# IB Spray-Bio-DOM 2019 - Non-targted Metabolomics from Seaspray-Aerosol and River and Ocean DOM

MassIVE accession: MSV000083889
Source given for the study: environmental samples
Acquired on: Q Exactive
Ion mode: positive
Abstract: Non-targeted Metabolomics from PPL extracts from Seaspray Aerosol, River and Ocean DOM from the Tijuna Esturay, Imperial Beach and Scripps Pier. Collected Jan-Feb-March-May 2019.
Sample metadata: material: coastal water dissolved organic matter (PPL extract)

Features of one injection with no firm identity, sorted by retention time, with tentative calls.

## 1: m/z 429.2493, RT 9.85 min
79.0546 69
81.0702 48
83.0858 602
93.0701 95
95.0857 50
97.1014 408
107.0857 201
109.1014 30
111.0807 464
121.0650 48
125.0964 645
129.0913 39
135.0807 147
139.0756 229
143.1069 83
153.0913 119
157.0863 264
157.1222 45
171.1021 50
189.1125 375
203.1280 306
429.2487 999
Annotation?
Best ion formula, uncertain: C22H37O8+.
Peaks:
- m/z 79.0546 C6H7+
- m/z 81.0702 C6H9+
- m/z 83.0858 C6H11+
- m/z 93.0701 C7H9+
- m/z 95.0857 C7H11+
- m/z 97.1014 C7H13+
- m/z 107.0857 C8H11+
- m/z 109.1014 C8H13+
- m/z 111.0807 C7H11O+
- m/z 121.0650 C8H9O+
- m/z 125.0964 C8H13O+
- m/z 129.0913 C7H13O2+
- m/z 135.0807 C9H11O+
- m/z 139.0756 C8H11O2+
- m/z 143.1069 C8H15O2+
- m/z 153.0913 C9H13O2+
- m/z 157.0863 C8H13O3+
- m/z 157.1222 C9H17O2+
- m/z 171.1021 C9H15O3+
- m/z 189.1125 C9H17O4+
- m/z 203.1280 C10H19O4+
- m/z 429.2487 C22H37O8+ (precursor)

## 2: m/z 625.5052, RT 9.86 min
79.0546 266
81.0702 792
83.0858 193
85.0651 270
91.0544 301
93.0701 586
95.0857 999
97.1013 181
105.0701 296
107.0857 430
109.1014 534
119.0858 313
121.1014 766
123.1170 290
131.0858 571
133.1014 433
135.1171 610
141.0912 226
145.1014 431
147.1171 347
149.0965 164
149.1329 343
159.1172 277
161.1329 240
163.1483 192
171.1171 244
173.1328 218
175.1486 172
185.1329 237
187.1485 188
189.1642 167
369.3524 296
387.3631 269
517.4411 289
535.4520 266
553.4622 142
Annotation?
Best ion formula, uncertain: C37H69O7+.
Peaks:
- m/z 79.0546 C6H7+
- m/z 81.0702 C6H9+
- m/z 83.0858 C6H11+
- m/z 85.0651 C5H9O+
- m/z 91.0544 C7H7+
- m/z 93.0701 C7H9+
- m/z 95.0857 C7H11+
- m/z 97.1013 C7H13+
- m/z 105.0701 C8H9+
- m/z 107.0857 C8H11+
- m/z 109.1014 C8H13+
- m/z 119.0858 C9H11+
- m/z 121.1014 C9H13+
- m/z 123.1170 C9H15+
- m/z 131.0858 C10H11+
- m/z 135.1171 C10H15+
- m/z 141.0912 C8H13O2+
- m/z 145.1014 C11H13+
- m/z 147.1171 C11H15+
- m/z 149.0965 C10H13O+
- m/z 149.1329 C11H17+
- m/z 159.1172 C12H15+
- m/z 161.1329 C12H17+
- m/z 163.1483 C12H19+
- m/z 171.1171 C13H15+
- m/z 173.1328 C13H17+
- m/z 175.1486 C13H19+
- m/z 185.1329 C14H17+
- m/z 187.1485 C14H19+
- m/z 189.1642 C14H21+
- m/z 387.3631 C27H47O+
- m/z 535.4520 C37H59O2+
- m/z 553.4622 C37H61O3+

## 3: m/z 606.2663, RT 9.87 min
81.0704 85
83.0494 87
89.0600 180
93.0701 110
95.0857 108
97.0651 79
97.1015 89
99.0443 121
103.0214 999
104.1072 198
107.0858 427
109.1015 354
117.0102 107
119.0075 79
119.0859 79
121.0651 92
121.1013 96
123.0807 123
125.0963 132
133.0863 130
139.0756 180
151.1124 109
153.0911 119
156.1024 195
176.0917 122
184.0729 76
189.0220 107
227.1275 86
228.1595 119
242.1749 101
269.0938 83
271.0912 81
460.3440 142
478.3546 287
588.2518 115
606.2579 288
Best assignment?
Low-mass fragments fit 156.1024 C8H14NO2+, 151.1124 C10H15O+, 139.0756 C8H11O2+, 125.0963 C8H13O+, 123.0807 C8H11O+, 121.1013 C9H13+, 121.0651 C8H9O+, 119.0859 C9H11+, 109.1015 C8H13+, 107.0858 C8H11+, 104.1072 C5H14NO+, 99.0443 C5H7O2+, 97.1015 C7H13+, 97.0651 C6H9O+, 95.0857 C7H11+, 93.0701 C7H9+, 89.0600 C4H9O2+, 83.0494 C5H7O+, 81.0704 C6H9+. Commonly read as 104.1072 (choline), 89.0600 (polyethylene glycol unit), though other structures fit. Candidate ion formulas, none certain: C31H45NO7PS+ (86% of fragment height). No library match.

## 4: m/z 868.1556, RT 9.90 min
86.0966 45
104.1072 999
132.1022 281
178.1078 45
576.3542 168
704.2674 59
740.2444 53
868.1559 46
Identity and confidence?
Low-mass fragments fit 132.1022 C6H14NO2+, 104.1072 C5H14NO+. Commonly read as 104.1072 (choline), though other structures fit. No formula scored well. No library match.

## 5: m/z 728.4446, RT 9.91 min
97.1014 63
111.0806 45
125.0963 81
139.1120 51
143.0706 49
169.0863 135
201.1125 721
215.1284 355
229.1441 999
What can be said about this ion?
Candidate ion formulas, none certain: C34H66NO15+ (100% of fragment height). If right, neutral C34H62O15, [M+NH4]+. Assuming C34H66NO15+: assigned ions: 229.1441 C12H21O4+, 215.1284 C11H19O4+, 201.1125 C10H17O4+, 169.0863 C9H13O3+, 143.0706 C7H11O3+, 139.1120 C9H15O+, 125.0963 C8H13O+, 111.0806 C7H11O+, 97.1014 C7H13+. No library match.

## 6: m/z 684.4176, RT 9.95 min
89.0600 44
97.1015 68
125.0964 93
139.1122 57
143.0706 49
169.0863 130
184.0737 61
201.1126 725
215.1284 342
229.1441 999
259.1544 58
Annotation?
Candidate ion formulas, none certain: C32H62NO14+ (100% of fragment height). If right, neutral C32H58O14, [M+NH4]+. Assuming C32H62NO14+: assigned ions: 259.1544 C13H23O5+, 229.1441 C12H21O4+, 215.1284 C11H19O4+, 201.1126 C10H17O4+, 169.0863 C9H13O3+, 143.0706 C7H11O3+, 139.1122 C9H15O+, 125.0964 C8H13O+, 97.1015 C7H13+, 89.0600 C4H9O2+. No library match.

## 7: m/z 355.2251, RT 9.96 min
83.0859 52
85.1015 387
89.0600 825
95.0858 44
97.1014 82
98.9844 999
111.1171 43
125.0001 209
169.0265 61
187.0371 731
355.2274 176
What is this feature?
Tentatively 2-(2-dodecoxyethoxy)ethyl dihydrogen phosphate, CCCCCCCCCCCCOCCOCCOP(=O)(O)O or a related isomer (C16H35O6P, [M+H]+). Class: Organic phosphoric acids and derivatives.
Structure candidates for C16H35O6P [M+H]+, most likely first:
- 2-(2-dodecoxyethoxy)ethyl dihydrogen phosphate, CCCCCCCCCCCCOCCOCCOP(=O)(O)O 0.27
- none of these 0.73
Peaks:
- m/z 83.0859 C6H11+
- m/z 85.1015 C6H13+
- m/z 89.0600 C4H9O2+
- m/z 95.0858 C7H11+
- m/z 97.1014 C7H13+
- m/z 98.9844 H4O4P+
- m/z 111.1171 C8H15+
- m/z 125.0001 C2H6O4P+
- m/z 169.0265 C4H10O5P+
- m/z 187.0371 C4H12O6P+
- m/z 355.2274 C16H36O6P+ (precursor)

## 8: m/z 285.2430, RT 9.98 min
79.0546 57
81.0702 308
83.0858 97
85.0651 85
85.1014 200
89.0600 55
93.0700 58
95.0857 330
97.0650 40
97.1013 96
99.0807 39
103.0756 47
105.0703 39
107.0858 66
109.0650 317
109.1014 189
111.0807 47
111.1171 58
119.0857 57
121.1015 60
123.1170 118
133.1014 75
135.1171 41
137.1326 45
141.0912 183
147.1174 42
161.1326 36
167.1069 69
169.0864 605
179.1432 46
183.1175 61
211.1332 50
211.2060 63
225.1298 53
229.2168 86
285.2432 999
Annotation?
Best ion formula, uncertain: C17H33O3+.
Peaks:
- m/z 79.0546 C6H7+
- m/z 81.0702 C6H9+
- m/z 83.0858 C6H11+
- m/z 85.0651 C5H9O+
- m/z 85.1014 C6H13+
- m/z 93.0700 C7H9+
- m/z 95.0857 C7H11+
- m/z 97.0650 C6H9O+
- m/z 97.1013 C7H13+
- m/z 99.0807 C6H11O+
- m/z 103.0756 C5H11O2+
- m/z 105.0703 C8H9+
- m/z 107.0858 C8H11+
- m/z 109.0650 C7H9O+
- m/z 109.1014 C8H13+
- m/z 111.0807 C7H11O+
- m/z 111.1171 C8H15+
- m/z 119.0857 C9H11+
- m/z 121.1015 C9H13+
- m/z 123.1170 C9H15+
- m/z 135.1171 C10H15+
- m/z 137.1326 C10H17+
- m/z 141.0912 C8H13O2+
- m/z 147.1174 C11H15+
- m/z 211.2060 C14H27O+
- m/z 229.2168 C14H29O2+
- m/z 285.2432 C17H33O3+ (precursor)
